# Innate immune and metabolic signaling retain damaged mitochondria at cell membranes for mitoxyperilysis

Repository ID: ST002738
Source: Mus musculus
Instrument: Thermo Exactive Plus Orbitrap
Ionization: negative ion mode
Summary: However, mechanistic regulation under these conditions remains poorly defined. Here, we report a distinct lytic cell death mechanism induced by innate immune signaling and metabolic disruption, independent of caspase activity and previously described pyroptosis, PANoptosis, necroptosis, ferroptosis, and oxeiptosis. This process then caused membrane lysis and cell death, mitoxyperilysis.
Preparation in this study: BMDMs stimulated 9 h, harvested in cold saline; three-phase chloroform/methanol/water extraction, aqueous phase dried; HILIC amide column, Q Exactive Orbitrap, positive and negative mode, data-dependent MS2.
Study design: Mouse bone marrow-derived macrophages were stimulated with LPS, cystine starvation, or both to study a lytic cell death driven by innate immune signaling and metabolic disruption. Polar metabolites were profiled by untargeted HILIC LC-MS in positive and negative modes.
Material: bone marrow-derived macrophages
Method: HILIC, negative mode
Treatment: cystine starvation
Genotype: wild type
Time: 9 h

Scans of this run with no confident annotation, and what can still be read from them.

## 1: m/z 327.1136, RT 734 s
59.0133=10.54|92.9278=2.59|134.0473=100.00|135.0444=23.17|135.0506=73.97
[M+CH3COO]- of C10H13N5O4; best candidate, uncertain: Adenosine, Nc1ncnc2c1ncn2C1OC(CO)C(O)C1O. Class: Purine nucleosides. What was isolated is the M+1 isotope of that ion. Estimated probability 0.67.

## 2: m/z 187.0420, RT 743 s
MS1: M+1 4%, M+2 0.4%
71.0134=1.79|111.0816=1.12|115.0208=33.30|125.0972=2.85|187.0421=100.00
Small ions: 71.0134 C3H3O2-.

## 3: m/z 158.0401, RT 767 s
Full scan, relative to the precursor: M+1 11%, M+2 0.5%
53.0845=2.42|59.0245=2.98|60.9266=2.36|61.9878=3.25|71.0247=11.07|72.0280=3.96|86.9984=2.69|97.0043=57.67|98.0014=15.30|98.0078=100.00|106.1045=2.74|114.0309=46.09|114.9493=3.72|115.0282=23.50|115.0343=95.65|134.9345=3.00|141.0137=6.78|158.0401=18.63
The ion is C4H5N4O3-. What was isolated is the M+1 isotope of that ion.

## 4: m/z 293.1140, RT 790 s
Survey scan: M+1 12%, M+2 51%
73.0404=15.32 [C2H5N2O-]|89.0243=6.82 [C3H5O3-]|97.0407=7.42 [C4H5N2O-]|98.0247=2.70|115.0514=100.00 [C4H7N2O2-]|118.0664=3.01|147.0454=10.77 [C9H7O2-]|164.0719=47.80 [C9H10NO2-]|177.1035=18.47 [C10H13N2O-]|189.1036=3.11|220.1471=5.19|221.1549=12.40|236.1054=9.97|263.1037=30.18 [C13H15N2O4-]|274.8814=2.80
[M-H]- of C14H18N2O5; probably CC(=O)NC(CO)C(=O)NC(Cc1ccccc1)C(=O)O or a near isomer. Class: Carboxylic acids and derivatives. Estimated probability 0.77.
Chance of each structure for C14H18N2O5 [M-H]-: CC(=O)NC(CO)C(=O)NC(Cc1ccccc1)C(=O)O: 0.77; not listed: 0.23

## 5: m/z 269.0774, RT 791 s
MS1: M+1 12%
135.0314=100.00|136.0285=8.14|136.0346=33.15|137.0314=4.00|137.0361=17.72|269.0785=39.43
Mass differences fit C5H8O4 to 137.0361. Small ions: 135.0314 C5H3N4O-.

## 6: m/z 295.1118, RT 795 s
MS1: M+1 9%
91.0552=76.86 [C7H7-]|97.0407=5.13 [C4H5N2O-]|99.0564=5.18 [C4H7N2O-]|111.0563=41.41 [C5H7N2O-]|145.0508=4.77|147.0451=5.62 [C9H7O2-]|147.0600=7.79 [C5H11N2OS-]|148.0439=80.96 [C5H10NO2S-]|155.0464=42.50 [C6H7N2O3-]|159.0599=99.07 [C6H11N2OS-]|164.0718=7.14 [C9H10NO2-]|184.1033=3.41|186.0927=5.62 [C12H12NO-]|189.1038=24.67 [C11H13N2O-]|203.1192=18.99 [C12H15N2O-]|216.1575=3.44|230.0824=25.37 [C13H12NO3-]|234.0962=18.07 [C13H16NOS-]|247.1087=100.00 [C13H15N2O3-]|248.1077=3.66|264.1817=3.93|295.1124=84.28 [precursor]
Tentatively H-Phe-Met-OH, CSCCC(NC(=O)C(N)Cc1ccccc1)C(=O)O or a related isomer (C14H20N2O3S, [M-H]-). Class: Carboxylic acids and derivatives. Estimated probability 0.56.
Chance of each structure for C14H20N2O3S [M-H]-: H-Phe-Met-OH, CSCCC(NC(=O)C(N)Cc1ccccc1)C(=O)O: 0.56; H-Met-Phe-OH, CSCCC(N)C(=O)NC(Cc1ccccc1)C(=O)O: 0.11; not listed: 0.33

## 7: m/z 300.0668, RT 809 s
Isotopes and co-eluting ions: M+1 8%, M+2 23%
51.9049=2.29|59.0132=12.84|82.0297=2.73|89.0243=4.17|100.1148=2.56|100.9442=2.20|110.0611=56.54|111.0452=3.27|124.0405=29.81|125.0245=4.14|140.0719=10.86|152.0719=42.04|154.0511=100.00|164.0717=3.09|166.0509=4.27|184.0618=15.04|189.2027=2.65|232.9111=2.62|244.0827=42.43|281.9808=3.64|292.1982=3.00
Small ions: 154.0511 C7H8NO3-, 152.0719 C8H10NO2-, 140.0719 C7H10NO2-, 124.0405 C6H6NO2-, 110.0611 C6H8NO-, 59.0132 C2H3O2-.

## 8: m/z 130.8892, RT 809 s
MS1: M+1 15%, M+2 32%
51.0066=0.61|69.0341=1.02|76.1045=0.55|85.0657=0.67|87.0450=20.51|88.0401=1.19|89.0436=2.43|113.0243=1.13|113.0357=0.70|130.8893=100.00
No annotation.

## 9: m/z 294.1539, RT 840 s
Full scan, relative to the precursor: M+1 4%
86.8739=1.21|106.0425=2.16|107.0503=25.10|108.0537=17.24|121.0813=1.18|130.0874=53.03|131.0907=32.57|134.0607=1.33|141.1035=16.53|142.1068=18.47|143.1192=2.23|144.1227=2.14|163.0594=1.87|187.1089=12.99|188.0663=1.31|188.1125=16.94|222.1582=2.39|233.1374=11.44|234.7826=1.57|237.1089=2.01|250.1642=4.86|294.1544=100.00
Tentatively H-Tyr-Leu-OH, CC(C)CC(NC(=O)C(N)Cc1ccc(O)cc1)C(=O)O or a related isomer (C15H22N2O4, [M-H]-). Class: Carboxylic acids and derivatives. What was isolated is the M+1 isotope of that ion. Estimated probability 0.50.

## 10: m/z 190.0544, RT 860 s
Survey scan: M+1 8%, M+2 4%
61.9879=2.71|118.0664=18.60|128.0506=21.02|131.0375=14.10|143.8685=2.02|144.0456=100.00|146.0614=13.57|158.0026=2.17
No confident match or formula.

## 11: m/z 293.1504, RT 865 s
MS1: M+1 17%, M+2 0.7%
107.0502=5.36 [C7H7O-]|112.0768=2.29|119.0503=21.06 [C8H7O-]|129.1035=100.00 [C6H13N2O-]|143.1191=2.07|163.0402=10.28 [C9H7O3-]|180.0668=25.37 [C9H10NO3-]|187.1089=7.86 [C8H15N2O3-]|221.1548=4.84 [C14H21O2-]|236.1054=3.62|249.1609=24.72 [C14H21N2O2-]|293.1508=30.10 [precursor]
Tentatively H-Leu-Tyr-OH, CC(C)CC(N)C(=O)NC(Cc1ccc(O)cc1)C(=O)O or a related isomer (C15H22N2O4, [M-H]-). Estimated probability 0.50.
Chance of each structure for C15H22N2O4 [M-H]-: H-Leu-Tyr-OH, CC(C)CC(N)C(=O)NC(Cc1ccc(O)cc1)C(=O)O: 0.50; Ile-Tyr, CCC(C)C(N)C(=O)NC(Cc1ccc(O)cc1)C(=O)O: 0.22; not listed: 0.28

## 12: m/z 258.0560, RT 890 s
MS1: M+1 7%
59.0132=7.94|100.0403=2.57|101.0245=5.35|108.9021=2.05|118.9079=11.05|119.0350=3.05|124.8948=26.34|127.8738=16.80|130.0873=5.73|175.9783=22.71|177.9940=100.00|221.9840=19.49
Tentative composition C8H15ClNO6-. What was isolated is the M+2 isotope of that ion.

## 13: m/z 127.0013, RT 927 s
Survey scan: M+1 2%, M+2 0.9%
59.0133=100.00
Tentative composition C3H2F3O2-. Much of the strong signal is not assigned to this ion.

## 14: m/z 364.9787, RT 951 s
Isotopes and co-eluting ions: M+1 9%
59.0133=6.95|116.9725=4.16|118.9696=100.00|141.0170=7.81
Likely inorganic or metal-containing ion. Estimated probability 0.80.

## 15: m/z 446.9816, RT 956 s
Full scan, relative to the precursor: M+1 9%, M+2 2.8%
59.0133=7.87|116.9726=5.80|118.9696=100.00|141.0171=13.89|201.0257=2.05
Likely inorganic or metal-containing ion. Estimated probability 0.80.

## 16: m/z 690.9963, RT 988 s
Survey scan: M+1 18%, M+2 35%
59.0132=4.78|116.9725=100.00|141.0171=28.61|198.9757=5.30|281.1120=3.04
Likely inorganic or metal-containing ion. Estimated probability 0.80.

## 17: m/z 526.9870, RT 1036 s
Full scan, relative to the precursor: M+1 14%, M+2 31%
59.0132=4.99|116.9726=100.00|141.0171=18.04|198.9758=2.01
Likely inorganic or metal-containing ion. Estimated probability 0.80.

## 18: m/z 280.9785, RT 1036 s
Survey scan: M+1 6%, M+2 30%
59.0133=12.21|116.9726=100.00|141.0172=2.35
Reads as salt cluster ion (C6H9O6ClNa3-). Estimated probability 0.95.

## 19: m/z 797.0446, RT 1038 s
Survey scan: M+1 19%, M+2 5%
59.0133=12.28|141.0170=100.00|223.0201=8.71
Reads as salt cluster ion (C20H30O20Na9-). Estimated probability 0.82.

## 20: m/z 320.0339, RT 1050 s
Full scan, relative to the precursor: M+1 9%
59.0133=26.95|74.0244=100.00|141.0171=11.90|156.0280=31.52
Small ions: 74.0244 C2H4NO2-, 59.0133 C2H3O2-.

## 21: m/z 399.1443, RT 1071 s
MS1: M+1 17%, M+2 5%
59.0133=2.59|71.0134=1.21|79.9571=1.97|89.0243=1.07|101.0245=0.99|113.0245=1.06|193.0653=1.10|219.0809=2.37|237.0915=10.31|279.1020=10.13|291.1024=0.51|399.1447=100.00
Mass differences fit C6H10O5 to 237.0915, C6H12O6 to 219.0809. Ranked ion formulas (unconfirmed): C22H23O7-, score 0.61. Top candidate: [M-H]- of C22H24O7. Under C22H23O7-: fragment formulas: 291.1024 C19H15O3-, 279.1020 C18H15O3-, 237.0915 C16H13O2-, 219.0809 C16H11O-, 193.0653 C14H9O-, 113.0245 C5H5O3-, 101.0245 C4H5O3-, 89.0243 C3H5O3-, 71.0134 C3H3O2-, 59.0133 C2H3O2-.

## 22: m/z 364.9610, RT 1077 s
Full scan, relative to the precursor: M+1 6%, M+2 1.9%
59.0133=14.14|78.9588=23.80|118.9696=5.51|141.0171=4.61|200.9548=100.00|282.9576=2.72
Likely inorganic or metal-containing ion. Estimated probability 0.80.
